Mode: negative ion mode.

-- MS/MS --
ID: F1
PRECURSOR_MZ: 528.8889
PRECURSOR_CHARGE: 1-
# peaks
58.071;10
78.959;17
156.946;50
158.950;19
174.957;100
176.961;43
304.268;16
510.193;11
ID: Reads as inorganic or metal-containing ion. Confidence 0.80. Elutes at 11.2 min. Collision energy 40.

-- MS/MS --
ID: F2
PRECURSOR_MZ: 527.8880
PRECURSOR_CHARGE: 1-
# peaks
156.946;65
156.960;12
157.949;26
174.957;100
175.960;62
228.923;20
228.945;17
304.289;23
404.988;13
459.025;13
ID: Reads as inorganic or metal-containing ion. Confidence 0.80. Elutes at 11.2 min. Collision energy 40.

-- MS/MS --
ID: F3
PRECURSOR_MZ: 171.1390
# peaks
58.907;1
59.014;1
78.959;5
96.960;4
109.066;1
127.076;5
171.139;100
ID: C10H19O2-; most likely C10H20O2 as [M-H]-. No structure assigned. Elutes at 11.2 min. Collision energy 40.

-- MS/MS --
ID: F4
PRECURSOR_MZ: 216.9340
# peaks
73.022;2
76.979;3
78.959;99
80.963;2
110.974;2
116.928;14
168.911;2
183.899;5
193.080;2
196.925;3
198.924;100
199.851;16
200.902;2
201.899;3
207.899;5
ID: Reads as inorganic or metal-containing ion. Confidence 0.80. Elutes at 11.2 min. Collision energy 40.

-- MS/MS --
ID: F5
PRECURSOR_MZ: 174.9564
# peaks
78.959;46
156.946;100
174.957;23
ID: Peaks explained: 156.946 CH3O5P2-, 78.959 O3P-. Likely Medronic acid, O=P(O)(O)CP(=O)(O)O (CH6O6P2, [M-H]-). Likely class: Organic phosphonic acids and derivatives. Confidence 0.81. Elutes at 11.2 min. Collision energy 40.
Structure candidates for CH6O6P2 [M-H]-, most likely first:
Medronic acid, O=P(O)(O)CP(=O)(O)O (0.81)
something else (0.19)

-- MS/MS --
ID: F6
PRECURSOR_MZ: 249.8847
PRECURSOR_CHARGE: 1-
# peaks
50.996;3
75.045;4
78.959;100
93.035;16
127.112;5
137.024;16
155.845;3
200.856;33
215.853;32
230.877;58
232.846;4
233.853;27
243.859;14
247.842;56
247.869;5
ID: Reads as inorganic or metal-containing ion. Confidence 0.80. Elutes at 11.2 min. Collision energy 40.

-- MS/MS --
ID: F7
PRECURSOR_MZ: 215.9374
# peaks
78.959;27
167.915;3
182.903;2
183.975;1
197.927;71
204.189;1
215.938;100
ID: Reads as inorganic or metal-containing ion. Confidence 0.80. Elutes at 11.2 min. Collision energy 40.

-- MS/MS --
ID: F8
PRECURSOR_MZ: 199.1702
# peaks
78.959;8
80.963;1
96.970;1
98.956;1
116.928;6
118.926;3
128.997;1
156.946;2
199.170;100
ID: Composition C12H23O2-; not identified further. A better scan would help confirm this. Elutes at 11.3 min. Collision energy 40.

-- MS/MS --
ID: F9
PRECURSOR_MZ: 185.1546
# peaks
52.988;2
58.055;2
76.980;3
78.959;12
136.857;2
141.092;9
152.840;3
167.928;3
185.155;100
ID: C11H21O2-; most likely C11H22O2 as [M-H]-. No structure assigned. Elutes at 11.3 min. Collision energy 40.

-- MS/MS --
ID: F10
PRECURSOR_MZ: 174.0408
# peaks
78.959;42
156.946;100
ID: Best ion formula, uncertain: C6H8NO5-. Some main peaks are unassigned, so the spectrum may be mixed. Elutes at 11.3 min. Collision energy 40.

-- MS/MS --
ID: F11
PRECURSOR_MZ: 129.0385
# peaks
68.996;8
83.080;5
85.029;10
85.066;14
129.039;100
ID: Best ion formula, uncertain: C5H6NO3-. The selected precursor is its M+1 isotope peak. The spectrum may be mixed. Elutes at 11.3 min. Collision energy 40.

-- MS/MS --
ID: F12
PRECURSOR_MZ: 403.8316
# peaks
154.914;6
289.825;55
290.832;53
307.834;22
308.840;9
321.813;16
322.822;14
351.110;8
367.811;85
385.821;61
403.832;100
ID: Reads as inorganic or metal-containing ion. Confidence 0.80. Elutes at 11.3 min. Collision energy 40.

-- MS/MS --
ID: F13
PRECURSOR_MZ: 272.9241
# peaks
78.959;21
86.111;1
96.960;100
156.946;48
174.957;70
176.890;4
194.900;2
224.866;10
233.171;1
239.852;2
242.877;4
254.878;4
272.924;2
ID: Reads as inorganic or metal-containing ion. Confidence 0.80. Elutes at 11.3 min. Collision energy 40.

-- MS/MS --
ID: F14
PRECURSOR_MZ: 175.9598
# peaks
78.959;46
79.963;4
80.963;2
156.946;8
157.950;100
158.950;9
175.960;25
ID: Reads as inorganic or metal-containing ion. Confidence 0.80. Elutes at 11.3 min. Collision energy 40.

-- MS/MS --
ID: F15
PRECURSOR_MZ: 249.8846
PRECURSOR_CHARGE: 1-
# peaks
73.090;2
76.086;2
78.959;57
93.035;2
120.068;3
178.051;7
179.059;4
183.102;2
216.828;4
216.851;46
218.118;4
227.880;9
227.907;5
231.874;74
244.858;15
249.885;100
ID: Reads as inorganic or metal-containing ion. Confidence 0.80. Elutes at 11.3 min. Collision energy 40.

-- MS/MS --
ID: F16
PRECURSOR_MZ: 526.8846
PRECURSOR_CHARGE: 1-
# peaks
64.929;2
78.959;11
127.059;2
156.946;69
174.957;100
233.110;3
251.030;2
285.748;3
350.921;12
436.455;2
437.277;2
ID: Reads as inorganic or metal-containing ion. Confidence 0.80. Elutes at 11.3 min. Collision energy 40.

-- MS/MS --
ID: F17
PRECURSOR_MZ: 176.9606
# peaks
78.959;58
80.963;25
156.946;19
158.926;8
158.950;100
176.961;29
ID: Reads as inorganic or metal-containing ion. Confidence 0.80. Elutes at 11.3 min. Collision energy 40.

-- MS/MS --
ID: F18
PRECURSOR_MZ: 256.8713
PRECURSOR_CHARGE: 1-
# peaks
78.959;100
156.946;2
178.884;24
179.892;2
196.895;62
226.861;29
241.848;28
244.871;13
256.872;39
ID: Reads as inorganic or metal-containing ion. Confidence 0.80. Elutes at 11.3 min. Collision energy 40.

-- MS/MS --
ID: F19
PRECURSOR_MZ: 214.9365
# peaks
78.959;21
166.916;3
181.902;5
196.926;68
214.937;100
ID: Reads as inorganic or metal-containing ion. Confidence 0.80. Elutes at 11.3 min. Collision energy 40.

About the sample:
Acquired on: Thermo Q Exactive HF-X Orbitrap
Preparation in this study: Tissue (10 mg) extracted in 80% methanol with heavy-labelled internal standards; HILIC ZIC-pHILIC pH 9; Q Exactive HF-X, positive/negative polarity switching, full MS; pooled QC injected regularly.
Run type: pooled QC
Method: data-dependent MS/MS, negative mode
Sample: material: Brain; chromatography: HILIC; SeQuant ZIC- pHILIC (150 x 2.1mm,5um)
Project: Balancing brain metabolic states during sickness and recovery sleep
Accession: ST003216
